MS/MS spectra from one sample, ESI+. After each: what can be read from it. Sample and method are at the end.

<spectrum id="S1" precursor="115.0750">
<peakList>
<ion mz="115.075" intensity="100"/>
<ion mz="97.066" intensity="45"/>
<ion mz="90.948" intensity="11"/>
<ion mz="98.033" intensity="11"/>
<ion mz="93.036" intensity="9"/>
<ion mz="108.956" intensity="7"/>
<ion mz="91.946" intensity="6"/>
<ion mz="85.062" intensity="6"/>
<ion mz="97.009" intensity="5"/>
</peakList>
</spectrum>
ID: Likely formula C6H10O2 ([M+H]+, ion C6H11O2+). Observed at 0.6 min.

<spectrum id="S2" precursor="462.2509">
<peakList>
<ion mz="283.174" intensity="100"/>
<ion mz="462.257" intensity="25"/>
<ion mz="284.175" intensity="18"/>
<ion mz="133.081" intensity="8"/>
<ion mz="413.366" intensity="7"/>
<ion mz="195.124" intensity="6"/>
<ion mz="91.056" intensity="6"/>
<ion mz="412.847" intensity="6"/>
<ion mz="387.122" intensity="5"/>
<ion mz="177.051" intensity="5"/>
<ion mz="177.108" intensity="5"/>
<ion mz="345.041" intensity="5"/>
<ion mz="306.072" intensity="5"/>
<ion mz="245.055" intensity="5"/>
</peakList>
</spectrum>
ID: Likely formula C18H36O12 ([M+NH4]+, ion C18H40NO12+). Class: Organooxygen compounds. This scan alone may not settle the call. Observed at 1.4 min.
Peak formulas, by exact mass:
- 462.257: C18H40NO12+ precursor
- 283.174: C12H27O7+
- 195.124: C8H19O5+
Ranked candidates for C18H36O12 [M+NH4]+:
- 0.18 OCCOCCOCCOCCOCCOCCOC1OC(CO)C(O)C(O)C1O (in silico)
- 0.82 something else

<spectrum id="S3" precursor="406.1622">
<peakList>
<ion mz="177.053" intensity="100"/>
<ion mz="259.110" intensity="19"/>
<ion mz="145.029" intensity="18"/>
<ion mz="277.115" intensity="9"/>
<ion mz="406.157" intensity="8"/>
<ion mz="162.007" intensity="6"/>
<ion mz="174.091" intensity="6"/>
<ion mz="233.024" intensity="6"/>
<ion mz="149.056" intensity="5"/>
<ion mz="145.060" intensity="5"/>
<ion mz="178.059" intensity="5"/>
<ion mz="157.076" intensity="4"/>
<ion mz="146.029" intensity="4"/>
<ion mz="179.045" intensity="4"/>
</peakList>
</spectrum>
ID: Composition C24H24NO5+; not identified further. This scan alone may not settle the call. Observed at 1.5 min.
Peak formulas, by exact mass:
- 259.110: C19H15O+
- 177.053: C10H9O3+
- 174.091: C11H12NO+
- 145.029: C9H5O2+

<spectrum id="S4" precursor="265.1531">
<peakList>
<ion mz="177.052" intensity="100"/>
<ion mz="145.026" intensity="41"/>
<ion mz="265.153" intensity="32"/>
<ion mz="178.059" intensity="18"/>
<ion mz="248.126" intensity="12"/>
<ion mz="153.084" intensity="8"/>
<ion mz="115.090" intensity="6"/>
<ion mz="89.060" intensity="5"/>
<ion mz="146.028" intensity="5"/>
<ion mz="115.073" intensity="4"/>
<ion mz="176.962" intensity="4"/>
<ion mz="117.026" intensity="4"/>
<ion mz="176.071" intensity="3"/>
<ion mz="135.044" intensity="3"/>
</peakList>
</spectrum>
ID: [M+H]+ of C14H20N2O3, probably Feruloylputrescine, COc1cc(C=CC(=O)NCCCCN)ccc1O. Class: Cinnamic acids and derivatives. This scan alone may not settle the call. Observed at 1.5 min.
Peak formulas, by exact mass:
- 265.153: C14H21N2O3+ precursor
- 248.126: C14H18NO3+
- 177.052: C10H9O3+ feruloyl acylium
Ranked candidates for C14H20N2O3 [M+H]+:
- 0.74 Feruloylputrescine, COc1cc(C=CC(=O)NCCCCN)ccc1O
- 0.26 something else

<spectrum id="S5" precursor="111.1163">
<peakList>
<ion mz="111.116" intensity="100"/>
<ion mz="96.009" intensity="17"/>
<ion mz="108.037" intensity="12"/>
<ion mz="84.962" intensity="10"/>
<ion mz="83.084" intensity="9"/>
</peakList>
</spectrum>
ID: Best ion formula, uncertain: C8H15+. This scan alone may not settle the call. Observed at 1.7 min.

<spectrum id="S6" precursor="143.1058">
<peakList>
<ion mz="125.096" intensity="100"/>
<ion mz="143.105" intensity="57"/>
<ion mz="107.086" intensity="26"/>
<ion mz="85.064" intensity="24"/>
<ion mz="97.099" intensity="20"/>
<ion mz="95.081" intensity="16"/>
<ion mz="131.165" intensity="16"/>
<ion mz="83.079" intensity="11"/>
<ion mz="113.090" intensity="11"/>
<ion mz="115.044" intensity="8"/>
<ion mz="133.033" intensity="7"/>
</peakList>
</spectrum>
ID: Losses from the precursor: H2O to 125.096, CH2O2 to 97.099. Tentative formulas, best first: C8H15O2+ (55% of fragment height). Top candidate: [M+H]+ of C8H14O2. Assuming C8H15O2+: fragments: 125.096 C8H13O+, 107.086 C8H11+, 97.099 C7H13+, 85.064 C5H9O+. Observed at 1.7 min.

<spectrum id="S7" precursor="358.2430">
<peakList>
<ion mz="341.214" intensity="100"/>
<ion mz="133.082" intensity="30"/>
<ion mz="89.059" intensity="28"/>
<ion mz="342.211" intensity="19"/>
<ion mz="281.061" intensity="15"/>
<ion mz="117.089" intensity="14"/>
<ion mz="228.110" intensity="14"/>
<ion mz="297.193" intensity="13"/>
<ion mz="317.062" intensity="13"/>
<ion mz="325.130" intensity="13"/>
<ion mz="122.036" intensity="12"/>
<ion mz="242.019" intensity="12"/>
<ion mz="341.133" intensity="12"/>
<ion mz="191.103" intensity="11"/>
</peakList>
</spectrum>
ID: Composition C15H36NO8+; not identified further. This scan alone may not settle the call. Observed at 2.0 min.

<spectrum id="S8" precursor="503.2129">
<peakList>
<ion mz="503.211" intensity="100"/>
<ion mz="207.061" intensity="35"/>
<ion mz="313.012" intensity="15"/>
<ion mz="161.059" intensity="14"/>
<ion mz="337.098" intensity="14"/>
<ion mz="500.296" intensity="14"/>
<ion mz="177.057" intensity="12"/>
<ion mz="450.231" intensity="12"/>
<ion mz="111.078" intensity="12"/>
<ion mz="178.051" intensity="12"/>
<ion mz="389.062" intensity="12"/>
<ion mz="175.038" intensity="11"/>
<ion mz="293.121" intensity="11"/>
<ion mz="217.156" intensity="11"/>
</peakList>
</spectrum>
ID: Best ion formula, uncertain: C21H36NaO12+. This ion alone may not settle the call. Observed at 2.0 min.

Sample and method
Source: Citrus sinensis
Mass spectrometer: maXis 4G
Extract: ethanol (100%)
Material: leaf
Dataset: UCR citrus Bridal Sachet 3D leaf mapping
